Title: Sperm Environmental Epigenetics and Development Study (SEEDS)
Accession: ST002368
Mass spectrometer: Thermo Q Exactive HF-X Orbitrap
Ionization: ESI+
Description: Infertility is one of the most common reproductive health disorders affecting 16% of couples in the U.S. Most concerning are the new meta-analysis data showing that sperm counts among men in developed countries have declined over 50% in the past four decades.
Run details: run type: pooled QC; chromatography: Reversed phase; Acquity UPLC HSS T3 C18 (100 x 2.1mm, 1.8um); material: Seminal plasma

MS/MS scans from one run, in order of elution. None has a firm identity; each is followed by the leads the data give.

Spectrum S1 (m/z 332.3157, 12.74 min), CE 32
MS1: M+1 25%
strong (>30%): 270.2791 [C17H36NO+] 332.3155 [C19H42NO3+ (precursor)]
medium (5-30%): 88.0758 [C4H10NO+] 102.0915 [C5H12NO+]
weak (<5%): 57.0702 [C4H9+] 70.0652 [C4H8N+] 71.0857 83.0734 83.0833 98.9843 296.2780 297.1814 314.3055 [C19H40NO2+] 315.1939
Call: C19H42NO3+; most likely C19H41NO3 as [M+H]+. No structure assigned. Likely class: Organonitrogen compounds.
Candidates for C19H41NO3 [M+H]+, with the chance of each: CCCCCCCCCCCCCN(CCO)CCOCCO (in silico): 0.20; none of these: 0.80

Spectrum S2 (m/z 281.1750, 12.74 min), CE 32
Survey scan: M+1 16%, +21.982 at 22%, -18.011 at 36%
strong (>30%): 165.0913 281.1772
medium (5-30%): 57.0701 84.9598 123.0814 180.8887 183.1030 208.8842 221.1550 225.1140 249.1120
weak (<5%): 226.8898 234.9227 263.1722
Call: Ranked ion formulas (unconfirmed): C16H25O4+ (score 0.11, explains 25%). Precursor loses C2H4O2 to 221.1550. Fragments with one fitting formula: 165.0913 C10H13O2+, 57.0701 C4H9+.

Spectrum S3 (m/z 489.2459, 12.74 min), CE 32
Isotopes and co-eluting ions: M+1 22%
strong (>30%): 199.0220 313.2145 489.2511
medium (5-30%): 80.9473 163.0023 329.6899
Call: Ranked ion formulas (unconfirmed): C25H38NaO8+ (score 0.56, explains 75%). Top candidate: [M+Na]+ of C25H38O8. If C25H38NaO8+: main product ions: 313.2145 C19H30NaO2+, 199.0220 C6H8NaO6+. Precursor loses C6H8O6 to 313.2145.

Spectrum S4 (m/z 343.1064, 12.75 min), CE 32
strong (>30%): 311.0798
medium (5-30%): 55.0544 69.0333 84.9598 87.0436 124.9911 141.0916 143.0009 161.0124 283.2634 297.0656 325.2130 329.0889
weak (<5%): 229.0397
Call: Precursor loses CH4O to 311.0798. Fragments with one fitting formula: 141.0916 C8H13O2+, 87.0436 C4H7O2+, 69.0333 C4H5O+, 55.0544 C4H7+. The spectrum may be mixed.

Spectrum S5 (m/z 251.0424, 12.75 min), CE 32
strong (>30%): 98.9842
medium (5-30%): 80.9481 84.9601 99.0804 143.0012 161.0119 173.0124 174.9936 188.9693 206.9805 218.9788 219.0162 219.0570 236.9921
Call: Likely metal adduct ion. The spectrum may be mixed.

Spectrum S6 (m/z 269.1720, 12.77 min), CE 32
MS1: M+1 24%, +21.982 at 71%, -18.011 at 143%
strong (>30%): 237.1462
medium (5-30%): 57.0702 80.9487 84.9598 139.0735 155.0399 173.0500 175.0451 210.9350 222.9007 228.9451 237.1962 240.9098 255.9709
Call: Precursor loses CH4O to 237.1462. Fragments with one fitting formula: 57.0702 C4H9+.

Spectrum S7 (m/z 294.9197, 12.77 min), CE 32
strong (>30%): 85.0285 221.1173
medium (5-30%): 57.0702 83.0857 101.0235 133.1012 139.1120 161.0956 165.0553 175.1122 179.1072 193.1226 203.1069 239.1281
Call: Likely inorganic or metal-containing ion. A better scan would help confirm this. The spectrum may be mixed.

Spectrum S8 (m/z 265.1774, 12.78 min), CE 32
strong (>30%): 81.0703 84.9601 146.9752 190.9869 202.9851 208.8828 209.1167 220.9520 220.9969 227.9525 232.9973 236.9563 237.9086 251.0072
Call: Fragments with one fitting formula: 81.0703 C6H9+. The spectrum may be mixed.

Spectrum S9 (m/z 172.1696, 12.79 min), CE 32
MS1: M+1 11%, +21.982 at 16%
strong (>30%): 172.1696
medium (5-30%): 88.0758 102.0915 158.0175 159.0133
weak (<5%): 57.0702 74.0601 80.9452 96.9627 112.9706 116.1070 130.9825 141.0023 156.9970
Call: Ion formula C10H22NO+; adduct and structure open.

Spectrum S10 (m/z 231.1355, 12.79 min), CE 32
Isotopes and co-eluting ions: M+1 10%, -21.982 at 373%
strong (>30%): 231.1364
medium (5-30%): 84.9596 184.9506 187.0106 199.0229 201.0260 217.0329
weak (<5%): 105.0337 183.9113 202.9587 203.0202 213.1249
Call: Best ion formula, uncertain: C13H20NaO2+. Another ion of the same compound would help confirm this.

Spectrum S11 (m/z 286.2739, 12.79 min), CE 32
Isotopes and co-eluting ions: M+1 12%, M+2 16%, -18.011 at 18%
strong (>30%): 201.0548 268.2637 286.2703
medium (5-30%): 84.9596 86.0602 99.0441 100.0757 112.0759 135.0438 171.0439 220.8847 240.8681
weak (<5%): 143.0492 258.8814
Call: Precursor loses H2O to 268.2637. Fragments with one fitting formula: 100.0757 C5H10NO+, 86.0602 C4H8NO+.

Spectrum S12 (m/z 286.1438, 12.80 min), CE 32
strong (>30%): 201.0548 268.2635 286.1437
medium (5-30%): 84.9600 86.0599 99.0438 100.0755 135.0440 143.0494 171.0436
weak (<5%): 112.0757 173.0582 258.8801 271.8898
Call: Fragments with one fitting formula: 100.0755 C5H10NO+, 99.0438 C5H7O2+, 86.0599 C4H8NO+. The spectrum may be mixed.

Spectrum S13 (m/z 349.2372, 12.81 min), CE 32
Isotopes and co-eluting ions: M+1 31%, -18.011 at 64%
strong (>30%): 281.1912 [C20H25O+] 299.2007 [C20H27O2+] 317.2106 [C20H29O3+] 331.2276 [C21H31O3+] 349.2390 [C21H33O4+ (precursor)]
medium (5-30%): 85.0286 [C4H5O2+] 105.0701 [C8H9+] 131.0864 [C10H11+] 169.1030 245.1904 [C17H25O+] 257.1921 271.2085 272.9821 313.2161 [C21H29O2+]
Call: Tentatively Prostaglandin E2 methyl ester, CCCCCC(O)C=CC1C(O)CC(=O)C1CC=CCCCC(=O)OC or a related isomer (C21H34O5, [M+H-H2O]+).
Candidates for C21H34O5 [M+H-H2O]+, with the chance of each: Prostaglandin E2 methyl ester, CCCCCC(O)C=CC1C(O)CC(=O)C1CC=CCCCC(=O)OC: 0.35; CCCCCC(O)C=CC1C(O)CC2OC(=CCCCC(=O)OC)CC21: 0.04; none of these: 0.61

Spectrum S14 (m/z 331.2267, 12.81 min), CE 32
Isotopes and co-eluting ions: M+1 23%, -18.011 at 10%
strong (>30%): 299.2011 [C20H27O2+] 331.2288 [C21H31O3+ (precursor)]
medium (5-30%): 85.0284 [C4H5O2+] 98.9844 169.1009 [C13H13+] 171.1188 183.1190 215.1461 227.1805 [C17H23+] 245.1909 [C17H25O+] 271.2078 275.0897 281.1898 [C20H25O+] 313.2139
Call: C21H31O3+; most likely C21H30O3 as [M+H]+. No structure assigned. A better scan would help confirm this.
Candidates, with the chance of each: CCCCCC=CC=C1C=CC(=O)C1CC=CCCCC(=O)OC as [M+H]+: 0.15; CCCCCC(O)C=CC1C(=O)C=CC1CC=CCCCC(=O)OC as [M+H-H2O]+: 0.03; none of these: 0.82

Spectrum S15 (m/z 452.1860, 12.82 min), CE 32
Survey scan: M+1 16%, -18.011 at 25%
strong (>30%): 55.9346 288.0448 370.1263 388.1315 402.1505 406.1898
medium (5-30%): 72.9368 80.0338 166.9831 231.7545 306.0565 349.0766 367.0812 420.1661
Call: Probably not a sample metabolite as such: iron adduct ion, FeC17H37N4O4Cl+. A better scan would help confirm this.

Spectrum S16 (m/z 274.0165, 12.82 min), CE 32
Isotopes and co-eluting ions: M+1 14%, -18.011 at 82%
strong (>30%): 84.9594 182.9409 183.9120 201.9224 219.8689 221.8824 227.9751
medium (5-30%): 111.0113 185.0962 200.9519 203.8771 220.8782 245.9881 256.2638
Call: Likely inorganic or metal-containing ion.

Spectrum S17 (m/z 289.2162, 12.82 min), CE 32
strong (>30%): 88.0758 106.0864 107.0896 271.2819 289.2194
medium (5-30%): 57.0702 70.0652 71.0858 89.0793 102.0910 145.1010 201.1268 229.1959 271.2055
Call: Fragments with one fitting formula: 145.1010 C11H13+, 88.0758 C4H10NO+, 71.0858 C5H11+, 70.0652 C4H8N+, 57.0702 C4H9+. The spectrum may be mixed.

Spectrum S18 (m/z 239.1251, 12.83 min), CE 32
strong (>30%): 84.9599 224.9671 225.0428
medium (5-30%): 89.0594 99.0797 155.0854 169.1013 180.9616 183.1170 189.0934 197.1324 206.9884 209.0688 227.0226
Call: Likely metal adduct ion. The spectrum may be mixed.

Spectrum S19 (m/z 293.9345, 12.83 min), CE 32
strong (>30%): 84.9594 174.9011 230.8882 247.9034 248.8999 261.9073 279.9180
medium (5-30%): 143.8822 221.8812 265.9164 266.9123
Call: Likely inorganic or metal-containing ion.

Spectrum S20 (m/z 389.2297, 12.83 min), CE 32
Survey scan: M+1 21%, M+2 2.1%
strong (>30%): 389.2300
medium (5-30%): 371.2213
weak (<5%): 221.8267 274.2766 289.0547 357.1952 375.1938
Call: Ion formula C21H34NaO5+; adduct and structure open. A better scan would help confirm this.

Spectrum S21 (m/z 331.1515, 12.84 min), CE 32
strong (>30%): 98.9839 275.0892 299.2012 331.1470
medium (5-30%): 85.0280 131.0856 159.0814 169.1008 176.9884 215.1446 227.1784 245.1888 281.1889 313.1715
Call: Precursor loses C4H8 to 275.0892. Fragments with one fitting formula: 169.1008 C13H13+, 131.0856 C10H11+, 85.0280 C4H5O2+. The spectrum may be mixed.

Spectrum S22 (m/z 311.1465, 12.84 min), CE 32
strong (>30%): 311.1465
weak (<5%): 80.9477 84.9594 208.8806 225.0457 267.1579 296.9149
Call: Ion formula C14H24NaO6+; adduct and structure open. Another ion of the same compound would help confirm this. The spectrum may be mixed.

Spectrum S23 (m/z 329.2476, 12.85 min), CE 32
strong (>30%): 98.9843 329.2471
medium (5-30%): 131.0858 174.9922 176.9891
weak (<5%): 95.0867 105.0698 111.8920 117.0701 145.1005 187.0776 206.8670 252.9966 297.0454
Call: Ion formula C22H33O2+; adduct and structure open. A better scan would help confirm this. Some main peaks are unassigned, so the spectrum may be mixed. The spectrum may be mixed.

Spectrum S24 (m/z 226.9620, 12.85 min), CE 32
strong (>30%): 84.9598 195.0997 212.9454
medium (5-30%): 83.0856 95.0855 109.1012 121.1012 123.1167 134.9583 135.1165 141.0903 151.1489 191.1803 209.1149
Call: No confident match or formula. The spectrum may be mixed.

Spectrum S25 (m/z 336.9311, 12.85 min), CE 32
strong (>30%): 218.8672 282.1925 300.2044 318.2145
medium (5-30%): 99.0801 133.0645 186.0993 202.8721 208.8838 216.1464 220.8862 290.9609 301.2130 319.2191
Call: Likely inorganic or metal-containing ion. A better scan would help confirm this. The spectrum may be mixed.

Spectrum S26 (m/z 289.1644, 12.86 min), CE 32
strong (>30%): 55.0546 [C4H7+] 83.0856 [C6H11+] 106.0865
medium (5-30%): 57.0702 [C4H9+] 70.0652 71.0855 [C5H11+] 88.0759 89.0794 101.0961 [C6H13O+] 107.0898 207.0860 [C8H15O6+] 271.2819
weak (<5%): 102.0910 145.0856
Call: Best ion formula, uncertain: C14H25O6+. The spectrum may be mixed.
Candidates, with the chance of each: 1,3,10,12-tetraoxacyclooctadecane-2,11-dione, O=C1OCCCCCCOC(=O)OCCCCCCO1 as [M+H]+: 0.33; 4-methyl-4-propan-2-yl-1,3-dioxolan-2-one, CC(C)C1(C)COC(=O)O1 as [2M+H]+: 0.04; none of these: 0.63

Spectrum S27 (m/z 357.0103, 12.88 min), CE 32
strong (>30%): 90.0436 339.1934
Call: Likely inorganic or metal-containing ion. A better scan would help confirm this. The spectrum may be mixed.

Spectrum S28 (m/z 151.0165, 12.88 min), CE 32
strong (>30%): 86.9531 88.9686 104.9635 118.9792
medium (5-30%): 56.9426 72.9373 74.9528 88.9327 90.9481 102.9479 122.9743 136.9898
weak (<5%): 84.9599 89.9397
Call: Likely inorganic or metal-containing ion. The spectrum may be mixed.

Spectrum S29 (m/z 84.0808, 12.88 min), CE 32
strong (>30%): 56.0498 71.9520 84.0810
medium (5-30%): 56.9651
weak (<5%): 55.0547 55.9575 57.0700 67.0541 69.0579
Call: Ion formula C5H10N+; adduct and structure open. A better scan would help confirm this. The spectrum may be mixed.
